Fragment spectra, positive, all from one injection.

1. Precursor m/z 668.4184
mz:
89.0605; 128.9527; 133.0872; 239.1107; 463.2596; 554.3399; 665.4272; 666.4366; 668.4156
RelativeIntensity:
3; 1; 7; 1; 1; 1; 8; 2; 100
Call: Ion formula probably C36H62NO8S+. A better scan would help confirm this. RT 8.0 min.

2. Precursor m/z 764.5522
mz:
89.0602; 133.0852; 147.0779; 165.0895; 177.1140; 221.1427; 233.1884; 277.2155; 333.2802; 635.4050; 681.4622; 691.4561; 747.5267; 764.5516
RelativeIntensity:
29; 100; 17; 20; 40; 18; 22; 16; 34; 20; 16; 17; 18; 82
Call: Precursor loses NH3 to 747.5267. Composition C40H78NO12+; not identified further. A better scan would help confirm this. RT 7.7 min.

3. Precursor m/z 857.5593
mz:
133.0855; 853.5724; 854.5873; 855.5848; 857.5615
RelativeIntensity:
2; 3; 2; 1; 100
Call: Ion formula probably C44H82NaO14+. Another ion of the same compound would help confirm this. RT 7.7 min.

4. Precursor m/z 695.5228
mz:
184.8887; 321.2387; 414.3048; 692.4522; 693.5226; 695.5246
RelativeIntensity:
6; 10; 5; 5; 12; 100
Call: Ion formula probably C42H72NaO6+. A better scan would help confirm this. RT 9.3 min.

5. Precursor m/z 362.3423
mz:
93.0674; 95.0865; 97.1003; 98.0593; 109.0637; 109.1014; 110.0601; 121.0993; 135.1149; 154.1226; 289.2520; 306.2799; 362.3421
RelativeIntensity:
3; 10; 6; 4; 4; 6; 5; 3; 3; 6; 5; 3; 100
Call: Precursor loses C4H8 to 306.2799. Fragment formulas: 109.1014 C8H13+, 97.1003 C7H13+. Ion formula probably C24H44NO+. RT 8.9 min.

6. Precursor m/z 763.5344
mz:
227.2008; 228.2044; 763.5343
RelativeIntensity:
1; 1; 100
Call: Tentatively CCCCCCCCCCCC(=O)OCCOCCOCCOCCOCCOCCOCCOCCOc1ccc(CCCCCCCC)cc1 or a related isomer (C42H76O10, [M+Na]+). Class: Benzene and substituted derivatives. Another ion of the same compound would help confirm this. RT 9.5 min.

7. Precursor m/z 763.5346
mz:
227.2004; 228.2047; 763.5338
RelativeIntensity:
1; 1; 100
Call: Tentatively CCCCCCCCCCCC(=O)OCCOCCOCCOCCOCCOCCOCCOCCOc1ccc(CCCCCCCC)cc1 or a related isomer (C42H76O10, [M+Na]+). Another ion of the same compound would help confirm this. RT 9.5 min.

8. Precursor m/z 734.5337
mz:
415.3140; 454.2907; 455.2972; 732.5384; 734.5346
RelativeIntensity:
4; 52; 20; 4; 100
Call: Tentatively CCCCCC=CCC=CCCCCCCCC(=O)OC1CCC2(C)C(CCC3C2CC(O)C2(C)C(C(C)CCC(=O)NCC(=O)O)CCC32)C1 or a related isomer (C44H73NO6, [M+Na]+). Class: Steroids and steroid derivatives. A better scan would help confirm this. RT 9.5 min.
Chance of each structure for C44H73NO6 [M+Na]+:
- 0.50 CCCCCC=CCC=CCCCCCCCC(=O)OC1CCC2(C)C(CCC3C2CC(O)C2(C)C(C(C)CCC(=O)NCC(=O)O)CCC32)C1
- 0.50 other

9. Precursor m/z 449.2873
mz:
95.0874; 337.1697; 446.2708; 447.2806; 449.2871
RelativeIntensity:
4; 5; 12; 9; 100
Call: Composition C24H42NaO6+; not identified further. Another ion of the same compound would help confirm this. RT 8.1 min.

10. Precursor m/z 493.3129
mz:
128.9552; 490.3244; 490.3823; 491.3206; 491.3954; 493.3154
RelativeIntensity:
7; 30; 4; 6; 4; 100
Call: Ion formula probably C26H46NaO7+. Another ion of the same compound would help confirm this. RT 8.1 min.

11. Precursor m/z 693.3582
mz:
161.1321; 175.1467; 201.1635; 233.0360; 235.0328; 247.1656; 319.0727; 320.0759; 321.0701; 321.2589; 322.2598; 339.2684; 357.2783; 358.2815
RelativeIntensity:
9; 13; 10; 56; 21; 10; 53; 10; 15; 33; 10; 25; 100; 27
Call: Peaks explained: 357.2783 C24H37O2+, 339.2684 C24H35O+, 319.0727 C17H16ClO4+, 233.0360 C13H10ClO2+, 201.1635 C15H21+, 161.1321 C12H17+. C41H54ClO7+; most likely C41H53ClO7 as [M+H]+. No structure assigned. RT 8.5 min.
Chance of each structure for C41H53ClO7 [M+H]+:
- 0.19 CC(CCC(=O)O)C1CCC2C3C(O)CC4CC(OC(=O)C(C)(C)Oc5ccc(C(=O)c6ccc(Cl)cc6)cc5)CCC4(C)C3CCC12C (in silico)
- 0.81 other

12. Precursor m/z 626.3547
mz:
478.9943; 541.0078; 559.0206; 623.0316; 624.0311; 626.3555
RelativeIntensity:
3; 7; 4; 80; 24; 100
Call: Ion formula probably C32H52NO11+. A better scan would help confirm this. RT 9.0 min.

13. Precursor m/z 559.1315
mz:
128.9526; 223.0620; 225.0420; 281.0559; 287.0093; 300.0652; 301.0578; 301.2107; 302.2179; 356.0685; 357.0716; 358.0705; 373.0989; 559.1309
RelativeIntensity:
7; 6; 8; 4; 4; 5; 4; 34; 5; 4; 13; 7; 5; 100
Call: Reads as siloxane background ion. A better scan would help confirm this. RT 8.3 min.

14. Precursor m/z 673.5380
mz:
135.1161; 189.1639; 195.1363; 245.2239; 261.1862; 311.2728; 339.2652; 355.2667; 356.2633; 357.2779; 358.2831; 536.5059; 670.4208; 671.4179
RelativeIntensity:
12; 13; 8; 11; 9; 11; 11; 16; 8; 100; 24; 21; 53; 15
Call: Composition C42H73O6+; not identified further. A better scan would help confirm this. RT 9.3 min.

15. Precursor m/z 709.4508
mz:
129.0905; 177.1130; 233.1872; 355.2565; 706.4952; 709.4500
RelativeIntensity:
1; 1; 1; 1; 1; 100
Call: Ion formula probably C37H66NaO11+. Another ion of the same compound would help confirm this. RT 7.9 min.

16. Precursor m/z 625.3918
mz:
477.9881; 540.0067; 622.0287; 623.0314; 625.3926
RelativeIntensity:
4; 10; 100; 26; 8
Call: Ion formula probably C32H58NaO10+. Another ion of the same compound would help confirm this. Some main peaks are unassigned, so the spectrum may be mixed. RT 9.3 min.

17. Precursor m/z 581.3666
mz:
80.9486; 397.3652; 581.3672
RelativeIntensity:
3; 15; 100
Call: Ion formula probably C30H54NaO9+. Another ion of the same compound would help confirm this. RT 8.5 min.

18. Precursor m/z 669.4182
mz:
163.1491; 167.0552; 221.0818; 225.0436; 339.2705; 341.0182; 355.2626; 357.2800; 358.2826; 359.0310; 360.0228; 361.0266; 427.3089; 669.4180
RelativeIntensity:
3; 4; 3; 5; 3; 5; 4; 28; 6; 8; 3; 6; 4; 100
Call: Ion formula probably C34H62NaO11+. Another ion of the same compound would help confirm this. RT 9.3 min.

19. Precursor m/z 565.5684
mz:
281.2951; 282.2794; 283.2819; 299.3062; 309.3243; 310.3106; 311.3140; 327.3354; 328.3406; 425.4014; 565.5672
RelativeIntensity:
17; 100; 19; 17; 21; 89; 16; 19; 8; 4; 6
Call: [M+H]+ of C36H72N2O2; probably N-[2-(hexadecanoylamino)ethyl]octadecanamide, CCCCCCCCCCCCCCCCCC(=O)NCCNC(=O)CCCCCCCCCCCCCCC or a near isomer. Class: Fatty Acyls. RT 9.4 min.
Chance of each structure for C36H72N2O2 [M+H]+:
- 0.73 N-[2-(hexadecanoylamino)ethyl]octadecanamide, CCCCCCCCCCCCCCCCCC(=O)NCCNC(=O)CCCCCCCCCCCCCCC
- 0.27 other

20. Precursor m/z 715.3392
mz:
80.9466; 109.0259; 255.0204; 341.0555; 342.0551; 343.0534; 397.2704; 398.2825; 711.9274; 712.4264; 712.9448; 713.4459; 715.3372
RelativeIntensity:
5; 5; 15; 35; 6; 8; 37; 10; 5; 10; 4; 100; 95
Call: Ion formula probably C41H53ClNaO7+. Another ion of the same compound would help confirm this. RT 8.5 min.

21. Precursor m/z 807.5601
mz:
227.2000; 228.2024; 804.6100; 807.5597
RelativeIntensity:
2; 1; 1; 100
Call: Tentatively CCCCCCCCCCCC(=O)OCCOCCOCCOCCOCCOCCOCCOCCOCCOc1ccc(CCCCCCCC)cc1 or a related isomer (C44H80O11, [M+Na]+). Another ion of the same compound would help confirm this. RT 9.4 min.

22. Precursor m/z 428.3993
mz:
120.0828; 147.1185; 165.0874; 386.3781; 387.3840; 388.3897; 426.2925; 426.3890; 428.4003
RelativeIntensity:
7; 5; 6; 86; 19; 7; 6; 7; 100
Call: Ion formula probably C28H50N3+. RT 8.0 min.

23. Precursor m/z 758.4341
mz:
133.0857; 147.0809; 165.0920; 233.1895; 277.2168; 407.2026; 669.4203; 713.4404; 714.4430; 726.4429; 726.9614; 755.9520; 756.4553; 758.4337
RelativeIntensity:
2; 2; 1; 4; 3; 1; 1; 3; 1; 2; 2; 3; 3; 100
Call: Small ions: 133.0857 C6H13O3+. Possible markers: 133.0857 (polyethylene glycol unit). RT 8.8 min.

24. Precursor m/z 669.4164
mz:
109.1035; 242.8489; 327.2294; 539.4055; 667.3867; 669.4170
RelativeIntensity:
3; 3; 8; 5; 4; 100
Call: Ion formula probably C34H62NaO11+. Another ion of the same compound would help confirm this. RT 8.3 min.

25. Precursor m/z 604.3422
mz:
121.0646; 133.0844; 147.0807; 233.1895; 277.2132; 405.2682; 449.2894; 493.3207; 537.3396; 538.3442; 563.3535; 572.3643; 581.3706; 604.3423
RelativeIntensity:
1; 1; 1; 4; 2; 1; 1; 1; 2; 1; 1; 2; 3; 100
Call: Small ions: 121.0646 C8H9O+. RT 9.0 min.

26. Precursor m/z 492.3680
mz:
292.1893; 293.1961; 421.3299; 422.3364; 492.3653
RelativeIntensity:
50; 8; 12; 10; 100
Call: Ion formula probably C27H51NNaO5+. A better scan would help confirm this. RT 8.5 min.

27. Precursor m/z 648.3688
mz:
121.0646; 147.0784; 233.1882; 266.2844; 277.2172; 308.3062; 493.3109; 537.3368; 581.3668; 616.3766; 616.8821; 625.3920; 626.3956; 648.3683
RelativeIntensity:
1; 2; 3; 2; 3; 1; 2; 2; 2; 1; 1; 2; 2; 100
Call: Small ions: 121.0646 C8H9O+. RT 9.0 min.

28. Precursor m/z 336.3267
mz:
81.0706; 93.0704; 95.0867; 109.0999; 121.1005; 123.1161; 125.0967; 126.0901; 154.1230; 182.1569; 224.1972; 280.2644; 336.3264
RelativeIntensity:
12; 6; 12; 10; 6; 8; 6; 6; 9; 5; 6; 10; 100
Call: Precursor loses C4H8 to 280.2644. Composition C22H42NO+; not identified further. A better scan would help confirm this. RT 8.6 min.

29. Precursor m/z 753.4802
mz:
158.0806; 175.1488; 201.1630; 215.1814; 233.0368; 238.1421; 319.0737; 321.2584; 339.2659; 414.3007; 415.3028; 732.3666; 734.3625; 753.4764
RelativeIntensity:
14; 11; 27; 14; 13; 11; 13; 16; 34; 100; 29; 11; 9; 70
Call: No confident match or formula. RT 7.9 min.

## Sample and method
Organism or sample type: Homo sapiens
MS platform: maXis
Preparation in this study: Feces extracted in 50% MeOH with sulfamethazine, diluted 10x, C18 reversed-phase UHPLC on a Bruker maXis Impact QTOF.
Study design: Fecal samples from people with HIV who use opioids and methamphetamine were profiled by untargeted metabolomics. Each sample was run with and without a buffer, alongside blanks and standard mixes. The design mainly compares the two preparations.
Sample metadata: treatment: with buffer; clinical group: HIV infection with opioid and methamphetamine addiction; material: feces; method: C18 RP-UHPLC, Bruker maXis Impact; extract: 50% methanol
Dataset: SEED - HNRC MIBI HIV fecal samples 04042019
Tags: CMI, SEED, HIV, fecal, Human
